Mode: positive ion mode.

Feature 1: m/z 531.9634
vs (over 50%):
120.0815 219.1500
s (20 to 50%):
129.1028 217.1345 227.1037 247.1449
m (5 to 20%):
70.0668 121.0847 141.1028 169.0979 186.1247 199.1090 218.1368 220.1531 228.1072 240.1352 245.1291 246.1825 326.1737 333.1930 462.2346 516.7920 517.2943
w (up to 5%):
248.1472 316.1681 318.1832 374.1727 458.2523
Small ions: 141.1028 C7H13N2O+, 129.1028 C6H13N2O+, 120.0815 C8H10N+. Retention 3.9 min.

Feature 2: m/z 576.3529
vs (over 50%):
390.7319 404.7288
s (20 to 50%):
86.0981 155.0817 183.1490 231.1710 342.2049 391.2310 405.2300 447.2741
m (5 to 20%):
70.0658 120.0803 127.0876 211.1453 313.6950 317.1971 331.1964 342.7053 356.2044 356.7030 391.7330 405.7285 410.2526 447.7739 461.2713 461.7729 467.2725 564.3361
Best ion formula, uncertain: C28H46N7O6+. The call may need more than this one scan. Retention 4.1 min.
Peaks: 70.0658 C4H8N+; 120.0803 C8H10N+; 127.0876 C6H11N2O+; 155.0817 C7H11N2O2+; 183.1490 C10H19N2O+; 211.1453 C11H19N2O2+; 231.1710 C11H23N2O3+; 356.2044 C14H26N7O4+; 391.2310 C15H31N6O6+; 405.2300 C23H33O6+; 467.2725 C22H37N5O6+•

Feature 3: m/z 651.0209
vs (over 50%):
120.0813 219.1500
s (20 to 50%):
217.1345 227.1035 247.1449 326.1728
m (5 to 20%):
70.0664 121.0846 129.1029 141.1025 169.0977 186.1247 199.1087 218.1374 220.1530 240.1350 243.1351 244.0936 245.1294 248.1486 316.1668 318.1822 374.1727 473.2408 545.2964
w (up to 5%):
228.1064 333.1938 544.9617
Small ions: 129.1029 C6H13N2O+, 120.0813 C8H10N+. Retention 4.0 min.

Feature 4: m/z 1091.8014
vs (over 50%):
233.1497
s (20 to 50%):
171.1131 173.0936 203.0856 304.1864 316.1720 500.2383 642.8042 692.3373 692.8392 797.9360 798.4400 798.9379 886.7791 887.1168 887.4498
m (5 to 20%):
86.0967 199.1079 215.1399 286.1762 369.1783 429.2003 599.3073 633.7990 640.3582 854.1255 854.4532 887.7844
Small ions: 86.0967 C5H12N+. Retention 3.9 min.

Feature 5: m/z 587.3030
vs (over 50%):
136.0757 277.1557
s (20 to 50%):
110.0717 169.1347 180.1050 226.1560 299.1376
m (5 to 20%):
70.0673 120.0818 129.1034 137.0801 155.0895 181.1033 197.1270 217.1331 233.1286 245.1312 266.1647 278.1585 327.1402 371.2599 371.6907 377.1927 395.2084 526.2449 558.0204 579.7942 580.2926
Small ions: 169.1347 C9H17N2O+, 129.1034 C6H13N2O+, 120.0818 C8H10N+. Retention 3.9 min.

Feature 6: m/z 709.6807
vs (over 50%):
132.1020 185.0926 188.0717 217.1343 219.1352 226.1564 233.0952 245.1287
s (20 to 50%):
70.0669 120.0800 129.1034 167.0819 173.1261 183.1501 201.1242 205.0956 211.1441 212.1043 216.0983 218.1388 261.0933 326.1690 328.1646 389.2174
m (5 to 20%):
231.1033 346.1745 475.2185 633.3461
Ranked ion formulas (unconfirmed): C44H89N2O4+ 0.09. Small ions: 129.1034 C6H13N2O+. Retention 4.0 min.

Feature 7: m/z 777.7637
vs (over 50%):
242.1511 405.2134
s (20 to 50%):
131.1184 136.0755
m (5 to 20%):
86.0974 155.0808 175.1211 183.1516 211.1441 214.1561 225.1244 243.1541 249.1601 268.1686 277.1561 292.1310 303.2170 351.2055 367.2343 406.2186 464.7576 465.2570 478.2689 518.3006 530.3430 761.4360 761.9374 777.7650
Small ions: 131.1184 C6H15N2O+, 86.0974 C5H12N+. Retention 4.1 min.

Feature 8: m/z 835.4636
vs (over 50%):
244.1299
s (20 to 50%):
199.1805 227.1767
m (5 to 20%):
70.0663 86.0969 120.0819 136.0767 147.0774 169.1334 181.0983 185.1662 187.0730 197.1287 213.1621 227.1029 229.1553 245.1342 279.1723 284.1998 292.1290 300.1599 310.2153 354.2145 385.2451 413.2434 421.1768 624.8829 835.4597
Small ions: 136.0767 C8H10NO+, 120.0819 C8H10N+, 86.0969 C5H12N+, 70.0663 C4H8N+. Retention 4.1 min.

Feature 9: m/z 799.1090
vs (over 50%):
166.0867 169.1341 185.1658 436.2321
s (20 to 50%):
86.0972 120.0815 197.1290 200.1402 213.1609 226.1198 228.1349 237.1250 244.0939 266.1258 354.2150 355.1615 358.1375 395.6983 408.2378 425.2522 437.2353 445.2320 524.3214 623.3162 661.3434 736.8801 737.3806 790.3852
Small ions: 120.0815 C8H10N+, 86.0972 C5H12N+. Retention 3.8 min.

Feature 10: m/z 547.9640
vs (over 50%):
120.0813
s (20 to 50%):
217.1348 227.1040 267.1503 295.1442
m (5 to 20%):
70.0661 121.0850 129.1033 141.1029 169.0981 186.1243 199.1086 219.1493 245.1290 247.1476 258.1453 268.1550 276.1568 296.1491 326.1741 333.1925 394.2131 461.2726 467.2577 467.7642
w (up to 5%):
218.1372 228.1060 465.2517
Small ions: 141.1029 C7H13N2O+, 129.1033 C6H13N2O+, 120.0813 C8H10N+, 70.0661 C4H8N+. Retention 4.1 min.

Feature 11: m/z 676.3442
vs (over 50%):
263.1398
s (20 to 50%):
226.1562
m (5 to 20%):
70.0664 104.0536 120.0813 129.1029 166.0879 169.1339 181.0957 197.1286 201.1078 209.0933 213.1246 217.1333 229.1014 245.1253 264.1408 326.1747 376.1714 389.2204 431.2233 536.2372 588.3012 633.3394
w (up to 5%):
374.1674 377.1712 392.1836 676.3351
Small ions: 129.1029 C6H13N2O+, 120.0813 C8H10N+. Retention 4.0 min.

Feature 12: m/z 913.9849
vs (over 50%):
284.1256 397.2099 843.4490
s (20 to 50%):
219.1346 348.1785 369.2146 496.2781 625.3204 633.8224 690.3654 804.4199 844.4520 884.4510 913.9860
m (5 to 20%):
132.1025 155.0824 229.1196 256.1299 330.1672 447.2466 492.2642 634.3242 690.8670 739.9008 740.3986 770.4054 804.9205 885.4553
Small ions: 132.1025 C6H14NO2+. Retention 4.1 min.

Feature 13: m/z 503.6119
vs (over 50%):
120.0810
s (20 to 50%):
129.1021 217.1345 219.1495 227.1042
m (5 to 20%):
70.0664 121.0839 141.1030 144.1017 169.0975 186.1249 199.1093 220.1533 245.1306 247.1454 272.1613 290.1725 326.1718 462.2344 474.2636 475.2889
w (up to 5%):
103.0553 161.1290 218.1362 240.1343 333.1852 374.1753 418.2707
Small ions: 141.1030 C7H13N2O+, 120.0810 C8H10N+. Retention 3.9 min.

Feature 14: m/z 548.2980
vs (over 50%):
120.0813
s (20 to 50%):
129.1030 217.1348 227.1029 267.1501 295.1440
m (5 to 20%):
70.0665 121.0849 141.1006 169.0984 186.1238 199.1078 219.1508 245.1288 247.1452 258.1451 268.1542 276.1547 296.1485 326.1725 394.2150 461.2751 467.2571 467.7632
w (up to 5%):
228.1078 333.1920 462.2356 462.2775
Small ions: 129.1030 C6H13N2O+, 120.0813 C8H10N+. Retention 4.1 min.

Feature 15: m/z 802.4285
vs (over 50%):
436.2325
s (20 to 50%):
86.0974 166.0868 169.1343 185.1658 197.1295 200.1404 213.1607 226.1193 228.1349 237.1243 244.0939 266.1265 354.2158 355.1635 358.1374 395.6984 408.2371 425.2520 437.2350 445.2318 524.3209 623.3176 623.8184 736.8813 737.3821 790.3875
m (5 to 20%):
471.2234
Small ions: 169.1343 C9H17N2O+, 86.0974 C5H12N+. Retention 3.8 min.

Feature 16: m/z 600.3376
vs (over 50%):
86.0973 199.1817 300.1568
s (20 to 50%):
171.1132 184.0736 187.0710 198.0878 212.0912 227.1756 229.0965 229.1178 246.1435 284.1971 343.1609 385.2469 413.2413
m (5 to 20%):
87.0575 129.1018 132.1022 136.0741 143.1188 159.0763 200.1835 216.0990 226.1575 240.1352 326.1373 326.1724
Small ions: 159.0763 C6H11N2O3+, 143.1188 C7H15N2O+, 86.0973 C5H12N+. Retention 3.9 min.

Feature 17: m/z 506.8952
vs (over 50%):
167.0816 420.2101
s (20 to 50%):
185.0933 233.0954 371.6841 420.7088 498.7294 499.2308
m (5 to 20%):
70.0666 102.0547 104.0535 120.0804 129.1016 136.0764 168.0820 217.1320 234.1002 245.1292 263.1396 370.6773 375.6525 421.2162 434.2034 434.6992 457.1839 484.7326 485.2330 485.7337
Small ions: 136.0764 C8H10NO+, 120.0804 C8H10N+, 102.0547 C4H8NO2+. Retention 4.0 min.

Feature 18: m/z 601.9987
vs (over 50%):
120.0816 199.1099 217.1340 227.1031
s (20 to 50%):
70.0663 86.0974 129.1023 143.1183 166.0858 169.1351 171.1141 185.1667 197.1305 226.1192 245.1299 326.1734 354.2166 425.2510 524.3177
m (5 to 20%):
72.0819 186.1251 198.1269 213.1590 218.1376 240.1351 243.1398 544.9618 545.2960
Small ions: 120.0816 C8H10N+, 86.0974 C5H12N+, 72.0819 C4H10N+, 70.0663 C4H8N+. Retention 3.8 min.

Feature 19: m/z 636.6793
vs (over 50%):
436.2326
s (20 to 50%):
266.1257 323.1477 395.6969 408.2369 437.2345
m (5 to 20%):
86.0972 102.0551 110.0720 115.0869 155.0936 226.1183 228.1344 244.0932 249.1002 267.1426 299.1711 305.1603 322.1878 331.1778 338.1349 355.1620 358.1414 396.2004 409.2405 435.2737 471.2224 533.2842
Small ions: 115.0869 C5H11N2O+, 102.0551 C4H8NO2+, 86.0972 C5H12N+. Retention 4.1 min.

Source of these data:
Organism: Mus musculus
Instrument: impact
Method: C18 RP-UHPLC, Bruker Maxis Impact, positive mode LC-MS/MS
Keywords: GNPS, Metabolomics, mus musculus
